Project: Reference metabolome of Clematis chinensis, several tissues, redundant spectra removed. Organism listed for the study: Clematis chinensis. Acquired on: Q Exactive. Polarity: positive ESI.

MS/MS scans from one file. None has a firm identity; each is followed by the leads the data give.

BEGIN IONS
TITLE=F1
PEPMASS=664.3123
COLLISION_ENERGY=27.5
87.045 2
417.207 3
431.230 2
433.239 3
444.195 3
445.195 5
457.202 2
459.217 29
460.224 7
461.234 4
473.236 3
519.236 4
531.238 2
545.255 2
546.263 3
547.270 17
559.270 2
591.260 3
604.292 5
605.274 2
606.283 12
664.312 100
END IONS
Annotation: Neutral losses: C2H4O2 to 604.292, C8H13NO5 to 461.234. Small ions: 87.045 C4H7O2+. Candidate ion formulas, none certain: C37H46NO10+ 0.40. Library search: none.

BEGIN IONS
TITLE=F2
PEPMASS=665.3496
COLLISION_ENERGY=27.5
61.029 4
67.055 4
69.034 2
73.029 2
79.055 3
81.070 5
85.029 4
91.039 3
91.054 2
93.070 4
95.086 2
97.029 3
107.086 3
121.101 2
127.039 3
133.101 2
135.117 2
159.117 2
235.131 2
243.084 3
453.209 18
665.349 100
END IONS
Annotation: C33H54NaO12+; most likely C33H54O12 as [M+Na]+. No structure assigned.
Fragment ions: m/z 665.349 C33H54NaO12+ precursor; m/z 453.209 C21H34NaO9+; m/z 243.084 C9H16NaO6+; m/z 235.131 C12H20NaO3+; m/z 159.117 C12H15+; m/z 135.117 C10H15+; m/z 133.101 C10H13+; m/z 127.039 C6H7O3+; m/z 121.101 C9H13+; m/z 107.086 C8H11+; m/z 97.029 C5H5O2+; m/z 95.086 C7H11+; m/z 93.070 C7H9+; m/z 91.054 C7H7+; m/z 91.039 C3H7O3+; m/z 85.029 C4H5O2+; m/z 81.070 C6H9+; m/z 79.055 C6H7+; m/z 73.029 C3H5O2+; m/z 69.034 C4H5O+; m/z 67.055 C5H7+; m/z 61.029 C2H5O2+

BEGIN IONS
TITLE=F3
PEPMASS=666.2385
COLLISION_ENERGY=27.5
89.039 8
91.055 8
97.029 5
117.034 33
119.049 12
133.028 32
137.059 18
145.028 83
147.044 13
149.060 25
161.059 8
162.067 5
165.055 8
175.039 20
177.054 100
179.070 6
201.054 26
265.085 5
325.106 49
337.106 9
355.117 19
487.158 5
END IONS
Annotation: C31H40NO15+; most likely C31H36O15 as [M+NH4]+. No structure assigned.
Fragment ions: m/z 355.117 C20H19O6+; m/z 337.106 C20H17O5+; m/z 325.106 C19H17O5+; m/z 265.085 C17H13O3+; m/z 201.054 C12H9O3+; m/z 179.070 C10H11O3+; m/z 177.054 C10H9O3+; m/z 175.039 C10H7O3+; m/z 165.055 C9H9O3+; m/z 161.059 C10H9O2+; m/z 149.060 C9H9O2+; m/z 147.044 C9H7O2+; m/z 145.028 C9H5O2+; m/z 137.059 C8H9O2+; m/z 133.028 C8H5O2+; m/z 119.049 C8H7O+; m/z 117.034 C8H5O+; m/z 97.029 C5H5O2+; m/z 91.055 C7H7+; m/z 89.039 C7H5+

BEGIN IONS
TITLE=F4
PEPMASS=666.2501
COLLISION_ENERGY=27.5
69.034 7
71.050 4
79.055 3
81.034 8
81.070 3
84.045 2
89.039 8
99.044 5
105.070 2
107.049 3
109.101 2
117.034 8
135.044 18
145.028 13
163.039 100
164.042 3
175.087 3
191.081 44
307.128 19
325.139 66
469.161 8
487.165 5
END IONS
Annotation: Small ions: 89.039 C7H5+, 81.034 C5H5O+, 69.034 C4H5O+. Formula: undetermined. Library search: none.

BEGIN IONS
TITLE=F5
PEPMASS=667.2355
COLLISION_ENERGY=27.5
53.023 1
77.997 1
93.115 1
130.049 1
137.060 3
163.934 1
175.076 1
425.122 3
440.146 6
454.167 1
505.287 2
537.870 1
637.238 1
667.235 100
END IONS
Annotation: Ion formula probably C33H40NaO13+.
Candidates for C33H40O13 [M+Na]+, with the chance of each: 25% COc1cc(C(O)C(CO)Oc2c(OC)cc(C3OCC4C(c5cc(OC)c(O)c(OC)c5)OCC34)cc2OC)cc(OC)c1O; 21% COc1cc(C2OCC3C(c4cc(OC)c(OC(CO)C(O)c5ccc(OC)c(O)c5OC)c(OC)c4)OCC23)cc(OC)c1O; 54% not listed
Fragment ions: m/z 667.235 C33H40NaO13+ precursor; m/z 175.076 C11H11O2+; m/z 137.060 C8H9O2+

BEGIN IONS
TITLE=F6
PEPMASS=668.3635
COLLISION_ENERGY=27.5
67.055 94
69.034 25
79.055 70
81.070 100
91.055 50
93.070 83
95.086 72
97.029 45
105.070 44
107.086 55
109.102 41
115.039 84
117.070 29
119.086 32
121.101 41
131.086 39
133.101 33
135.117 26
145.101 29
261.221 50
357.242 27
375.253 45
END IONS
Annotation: Ion formula probably C34H54NO12+.
Fragment ions: m/z 375.253 C23H35O4+; m/z 357.242 C23H33O3+; m/z 261.221 C18H29O+; m/z 145.101 C11H13+; m/z 135.117 C10H15+; m/z 133.101 C10H13+; m/z 131.086 C10H11+; m/z 121.101 C9H13+; m/z 119.086 C9H11+; m/z 117.070 C9H9+; m/z 115.039 C5H7O3+; m/z 109.102 C8H13+; m/z 107.086 C8H11+; m/z 105.070 C8H9+; m/z 97.029 C5H5O2+; m/z 95.086 C7H11+; m/z 93.070 C7H9+; m/z 91.055 C7H7+; m/z 81.070 C6H9+; m/z 79.055 C6H7+; m/z 69.034 C4H5O+; m/z 67.055 C5H7+

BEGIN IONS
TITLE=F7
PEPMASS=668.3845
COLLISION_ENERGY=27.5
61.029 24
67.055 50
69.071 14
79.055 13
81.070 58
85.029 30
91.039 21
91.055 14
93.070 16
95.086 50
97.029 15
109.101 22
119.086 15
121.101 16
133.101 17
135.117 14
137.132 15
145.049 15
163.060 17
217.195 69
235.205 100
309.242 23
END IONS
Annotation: Ion formula probably C31H58NO14+.
Fragment ions: m/z 309.242 C19H33O3+; m/z 235.205 C16H27O+; m/z 217.195 C16H25+; m/z 163.060 C6H11O5+; m/z 145.049 C6H9O4+; m/z 137.132 C10H17+; m/z 135.117 C10H15+; m/z 133.101 C10H13+; m/z 121.101 C9H13+; m/z 119.086 C9H11+; m/z 109.101 C8H13+; m/z 97.029 C5H5O2+; m/z 95.086 C7H11+; m/z 93.070 C7H9+; m/z 91.055 C7H7+; m/z 91.039 C3H7O3+; m/z 85.029 C4H5O2+; m/z 81.070 C6H9+; m/z 79.055 C6H7+; m/z 69.071 C5H9+; m/z 67.055 C5H7+; m/z 61.029 C2H5O2+

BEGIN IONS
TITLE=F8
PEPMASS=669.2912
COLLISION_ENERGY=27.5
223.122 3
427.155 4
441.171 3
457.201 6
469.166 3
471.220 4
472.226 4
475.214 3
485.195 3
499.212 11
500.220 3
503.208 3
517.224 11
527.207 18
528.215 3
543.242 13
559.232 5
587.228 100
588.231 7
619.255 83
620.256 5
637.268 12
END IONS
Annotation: Ion formula probably C37H41N4O8+.
Fragment ions: m/z 637.268 C36H37N4O7+ loss of CH4O; m/z 619.255 C36H35N4O6+ loss of CH6O2; m/z 587.228 C35H31N4O5+ loss of C2H10O3; m/z 527.207 C32H31O7+; m/z 499.212 C31H31O6+

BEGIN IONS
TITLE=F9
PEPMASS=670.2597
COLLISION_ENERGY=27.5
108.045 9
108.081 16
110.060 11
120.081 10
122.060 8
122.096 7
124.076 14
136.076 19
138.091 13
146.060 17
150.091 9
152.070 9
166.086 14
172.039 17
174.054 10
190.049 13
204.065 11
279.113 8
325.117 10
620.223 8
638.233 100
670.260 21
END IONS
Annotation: Neutral losses: CH4O to 638.233. Small ions: 124.076 C7H10NO+, 122.096 C8H12N+, 122.060 C7H8NO+, 120.081 C8H10N+, 110.060 C6H8NO+, 108.081 C7H10N+, 108.045 C6H6NO+. Formula: undetermined. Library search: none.

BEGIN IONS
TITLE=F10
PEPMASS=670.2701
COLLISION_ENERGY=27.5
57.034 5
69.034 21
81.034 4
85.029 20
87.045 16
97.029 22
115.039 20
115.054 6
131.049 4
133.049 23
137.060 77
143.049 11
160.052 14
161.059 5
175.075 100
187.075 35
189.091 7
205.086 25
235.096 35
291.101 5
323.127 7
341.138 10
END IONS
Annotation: [M+NH4]+ of C31H40O15; a weak lead is COc1cc(C2OCC3C(c4ccc(OC5OC(COC6OCC(O)(CO)C6O)C(O)C(O)C5O)c(OC)c4)OCC23)ccc1O or something close to it.
Candidates for C31H40O15 [M+NH4]+, with the chance of each: 24% COc1cc(C2OCC3C(c4ccc(OC5OCC(O)(CO)C5O)c(OC)c4)OCC23)ccc1OC1OC(CO)C(O)C(O)C1O; 6% COc1cc(C2OCC3C(c4ccc(OC5OC(COC6OCC(O)(CO)C6O)C(O)C(O)C5O)c(OC)c4)OCC23)ccc1O; 5% COc1cc(C2OCC3C(c4ccc(OC5OC(CO)C(O)C(O)C5OC5OCC(O)(CO)C5O)c(OC)c4)OCC23)ccc1O; 65% not listed
Fragment ions: m/z 341.138 C20H21O5+; m/z 323.127 C20H19O4+; m/z 291.101 C19H15O3+; m/z 235.096 C13H15O4+; m/z 205.086 C12H13O3+; m/z 189.091 C12H13O2+; m/z 187.075 C12H11O2+; m/z 175.075 C11H11O2+; m/z 161.059 C10H9O2+; m/z 160.052 C10H8O2+•; m/z 143.049 C10H7O+; m/z 137.060 C8H9O2+; m/z 133.049 C5H9O4+; m/z 115.054 C9H7+; m/z 115.039 C5H7O3+; m/z 97.029 C5H5O2+; m/z 87.045 C4H7O2+; m/z 85.029 C4H5O2+; m/z 69.034 C4H5O+; m/z 57.034 C3H5O+

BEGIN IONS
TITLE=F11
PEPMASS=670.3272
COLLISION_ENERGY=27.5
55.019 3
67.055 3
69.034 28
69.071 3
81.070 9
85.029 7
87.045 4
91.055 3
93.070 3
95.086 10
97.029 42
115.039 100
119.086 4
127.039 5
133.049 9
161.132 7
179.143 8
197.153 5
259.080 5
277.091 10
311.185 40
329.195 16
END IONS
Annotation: Ion formula probably C29H52NO16+.
Fragment ions: m/z 329.195 C17H29O6+; m/z 311.185 C17H27O5+; m/z 277.091 C11H17O8+; m/z 259.080 C11H15O7+; m/z 197.153 C12H21O2+; m/z 179.143 C12H19O+; m/z 161.132 C12H17+; m/z 133.049 C5H9O4+; m/z 127.039 C6H7O3+; m/z 119.086 C9H11+; m/z 115.039 C5H7O3+; m/z 97.029 C5H5O2+; m/z 95.086 C7H11+; m/z 85.029 C4H5O2+; m/z 81.070 C6H9+; m/z 69.034 C4H5O+

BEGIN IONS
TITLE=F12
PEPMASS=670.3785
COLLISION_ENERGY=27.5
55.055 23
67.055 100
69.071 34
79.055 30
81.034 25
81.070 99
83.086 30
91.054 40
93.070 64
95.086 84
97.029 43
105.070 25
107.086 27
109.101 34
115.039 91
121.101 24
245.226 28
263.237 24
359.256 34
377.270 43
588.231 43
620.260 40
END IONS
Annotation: Ion formula probably C34H56NO12+.
Fragment ions: m/z 377.270 C23H37O4+; m/z 263.237 C18H31O+; m/z 245.226 C18H29+; m/z 121.101 C9H13+; m/z 115.039 C5H7O3+; m/z 109.101 C8H13+; m/z 107.086 C8H11+; m/z 105.070 C8H9+; m/z 97.029 C5H5O2+; m/z 95.086 C7H11+; m/z 93.070 C7H9+; m/z 91.054 C7H7+; m/z 83.086 C6H11+; m/z 81.070 C6H9+; m/z 81.034 C5H5O+; m/z 79.055 C6H7+; m/z 69.071 C5H9+; m/z 67.055 C5H7+; m/z 55.055 C4H7+

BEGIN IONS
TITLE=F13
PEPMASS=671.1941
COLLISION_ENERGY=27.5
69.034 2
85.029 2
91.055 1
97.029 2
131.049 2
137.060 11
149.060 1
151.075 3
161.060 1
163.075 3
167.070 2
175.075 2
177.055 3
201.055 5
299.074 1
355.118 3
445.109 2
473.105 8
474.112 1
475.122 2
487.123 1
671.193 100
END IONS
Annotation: Ion formula probably C31H36NaO15+.
Fragment ions: m/z 671.193 C31H36NaO15+ precursor; m/z 474.112 C21H23NaO11+•; m/z 473.105 C21H22NaO11+; m/z 445.109 C20H22NaO10+; m/z 355.118 C20H19O6+; m/z 299.074 C11H16NaO8+; m/z 201.055 C12H9O3+; m/z 177.055 C10H9O3+; m/z 175.075 C11H11O2+; m/z 167.070 C9H11O3+; m/z 163.075 C10H11O2+; m/z 161.060 C10H9O2+; m/z 151.075 C9H11O2+; m/z 149.060 C9H9O2+; m/z 137.060 C8H9O2+; m/z 131.049 C9H7O+; m/z 97.029 C5H5O2+; m/z 91.055 C7H7+; m/z 85.029 C4H5O2+; m/z 69.034 C4H5O+

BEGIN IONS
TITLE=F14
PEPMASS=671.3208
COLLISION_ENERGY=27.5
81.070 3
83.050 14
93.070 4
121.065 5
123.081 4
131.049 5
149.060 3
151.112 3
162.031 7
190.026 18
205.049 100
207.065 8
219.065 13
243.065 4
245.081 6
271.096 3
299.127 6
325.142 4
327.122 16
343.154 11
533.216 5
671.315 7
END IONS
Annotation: Candidate ion formulas, none certain: C40H47O9+ 0.76. Top candidate: [M+H]+ of C40H46O9. If C40H47O9+: peaks explained: 533.216 C31H33O8+, 343.154 C20H23O5+, 327.122 C19H19O5+, 325.142 C20H21O4+, 299.127 C18H19O4+, 245.081 C14H13O4+, 219.065 C12H11O4+, 207.065 C11H11O4+, 205.049 C11H9O4+, 131.049 C9H7O+, 121.065 C8H9O+, 93.070 C7H9+, 83.050 C5H7O+. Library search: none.

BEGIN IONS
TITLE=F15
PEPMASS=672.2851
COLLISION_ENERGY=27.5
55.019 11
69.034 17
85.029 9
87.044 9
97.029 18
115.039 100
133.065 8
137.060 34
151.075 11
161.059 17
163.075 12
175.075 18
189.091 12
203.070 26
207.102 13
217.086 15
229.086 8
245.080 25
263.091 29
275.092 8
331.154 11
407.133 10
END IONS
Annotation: Ion formula probably C31H46NO15+.
Candidates for C31H42O15 [M+NH4]+, with the chance of each: 20% COc1cc(C2Oc3c(OC)cc(CCCO)cc3C2COC2OC(COC3OCC(O)(CO)C3O)C(O)C(O)C2O)ccc1O; 4% COc1cc(C(O)C(CO)c2ccc(C=CCOC3OC(COC4OCC(O)(CO)C4O)C(O)C(O)C3O)cc2OC)ccc1O; 76% not listed
Fragment ions: m/z 407.133 C20H23O9+; m/z 331.154 C19H23O5+; m/z 275.092 C15H15O5+; m/z 263.091 C14H15O5+; m/z 245.080 C14H13O4+; m/z 229.086 C14H13O3+; m/z 217.086 C13H13O3+; m/z 207.102 C12H15O3+; m/z 203.070 C12H11O3+; m/z 189.091 C12H13O2+; m/z 175.075 C11H11O2+; m/z 163.075 C10H11O2+; m/z 161.059 C10H9O2+; m/z 151.075 C9H11O2+; m/z 137.060 C8H9O2+; m/z 133.065 C9H9O+; m/z 115.039 C5H7O3+; m/z 97.029 C5H5O2+; m/z 87.044 C4H7O2+; m/z 85.029 C4H5O2+; m/z 69.034 C4H5O+; m/z 55.019 C3H3O+

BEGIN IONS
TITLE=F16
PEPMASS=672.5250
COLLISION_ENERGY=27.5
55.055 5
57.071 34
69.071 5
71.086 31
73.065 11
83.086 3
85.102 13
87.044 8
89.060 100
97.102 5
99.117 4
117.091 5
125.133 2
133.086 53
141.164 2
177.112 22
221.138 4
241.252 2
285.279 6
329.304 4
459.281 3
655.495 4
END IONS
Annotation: [M+NH4]+ of C34H70O11; a weak lead is CCCCCCCCCCCCCCOCCOCCOCCOCCOCCOCCOCCOCCOCCOCCO or something close to it.
Candidates for C34H70O11 [M+NH4]+, with the chance of each: 59% CCCCCCCCCCCCCCOCCOCCOCCOCCOCCOCCOCCOCCOCCOCCO; 41% not listed
Fragment ions: m/z 285.279 C18H37O2+; m/z 177.112 C8H17O4+; m/z 133.086 C6H13O3+; m/z 117.091 C6H13O2+; m/z 97.102 C7H13+; m/z 89.060 C4H9O2+; m/z 87.044 C4H7O2+; m/z 85.102 C6H13+; m/z 73.065 C4H9O+; m/z 71.086 C5H11+; m/z 69.071 C5H9+; m/z 57.071 C4H9+; m/z 55.055 C4H7+

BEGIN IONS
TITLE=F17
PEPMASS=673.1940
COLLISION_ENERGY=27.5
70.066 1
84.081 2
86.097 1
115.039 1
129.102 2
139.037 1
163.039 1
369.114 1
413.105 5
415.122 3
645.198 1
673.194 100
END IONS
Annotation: Neutral losses: CO to 645.198. Small ions: 129.102 C6H13N2O+, 115.039 C5H7O3+, 86.097 C5H12N+, 84.081 C5H10N+, 70.066 C4H8N+. Possible markers: 86.097 (leucine or isoleucine immonium), 84.081 (lysine or pipecolate immonium). Formula: undetermined. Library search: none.

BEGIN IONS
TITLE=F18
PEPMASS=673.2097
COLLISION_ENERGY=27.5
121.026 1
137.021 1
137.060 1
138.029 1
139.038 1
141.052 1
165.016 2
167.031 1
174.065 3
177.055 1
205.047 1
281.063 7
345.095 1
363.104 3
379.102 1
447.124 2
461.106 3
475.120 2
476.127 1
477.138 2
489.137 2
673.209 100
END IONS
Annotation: C31H38NaO15+; most likely C31H38O15 as [M+Na]+. No structure assigned.
Fragment ions: m/z 673.209 C31H38NaO15+ precursor; m/z 489.137 C22H26NaO11+; m/z 476.127 C21H25NaO11+•; m/z 475.120 C21H24NaO11+; m/z 461.106 C20H22NaO11+; m/z 363.104 C16H20NaO8+; m/z 345.095 C16H18NaO7+; m/z 281.063 C11H14NaO7+; m/z 205.047 C9H10NaO4+; m/z 177.055 C10H9O3+; m/z 174.065 C9H11NaO2+•; m/z 167.031 C6H8NaO4+; m/z 165.016 C6H6NaO4+; m/z 141.052 C5H10NaO3+; m/z 139.038 C7H7O3+; m/z 137.060 C8H9O2+; m/z 137.021 C5H6NaO3+; m/z 121.026 C5H6NaO2+

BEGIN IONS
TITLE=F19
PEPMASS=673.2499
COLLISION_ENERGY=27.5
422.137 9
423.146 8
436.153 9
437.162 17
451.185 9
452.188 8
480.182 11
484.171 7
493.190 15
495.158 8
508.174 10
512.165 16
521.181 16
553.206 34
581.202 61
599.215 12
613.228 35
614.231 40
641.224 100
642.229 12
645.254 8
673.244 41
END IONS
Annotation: Neutral losses: CH4O to 641.224, C2H4O2 to 613.228. Formula: undetermined. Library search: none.

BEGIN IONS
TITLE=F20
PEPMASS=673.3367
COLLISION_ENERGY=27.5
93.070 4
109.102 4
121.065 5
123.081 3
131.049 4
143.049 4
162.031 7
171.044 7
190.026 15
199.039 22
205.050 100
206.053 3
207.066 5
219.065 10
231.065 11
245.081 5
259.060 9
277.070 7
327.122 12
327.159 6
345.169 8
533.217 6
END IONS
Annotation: Candidate ion formulas, none certain: C40H49O9+ 0.69. Top candidate: [M+H]+ of C40H48O9. If C40H49O9+: peaks explained: 533.217 C31H33O8+, 345.169 C20H25O5+, 327.159 C20H23O4+, 327.122 C19H19O5+, 277.070 C14H13O6+, 259.060 C14H11O5+, 245.081 C14H13O4+, 231.065 C13H11O4+, 219.065 C12H11O4+, 207.066 C11H11O4+, 205.050 C11H9O4+, 199.039 C12H7O3+, 171.044 C11H7O2+, 143.049 C10H7O+, 121.065 C8H9O+. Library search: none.

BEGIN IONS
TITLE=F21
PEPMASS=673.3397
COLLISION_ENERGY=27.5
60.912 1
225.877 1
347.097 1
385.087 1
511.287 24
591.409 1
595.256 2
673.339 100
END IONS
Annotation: Ion formula probably C31H54NaO14+.
Fragment ions: m/z 673.339 C31H54NaO14+ precursor; m/z 511.287 C25H44NaO9+

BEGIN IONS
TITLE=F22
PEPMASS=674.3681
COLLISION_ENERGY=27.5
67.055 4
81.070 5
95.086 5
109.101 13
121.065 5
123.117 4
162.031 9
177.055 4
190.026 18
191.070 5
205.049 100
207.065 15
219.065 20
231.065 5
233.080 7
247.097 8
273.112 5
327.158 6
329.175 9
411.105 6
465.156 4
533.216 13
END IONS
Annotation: Small ions: 109.101 C8H13+, 81.070 C6H9+. Candidate ion formulas, none certain: C40H52NO8+ 0.44; C32H56N3O10S+ 0.29. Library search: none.
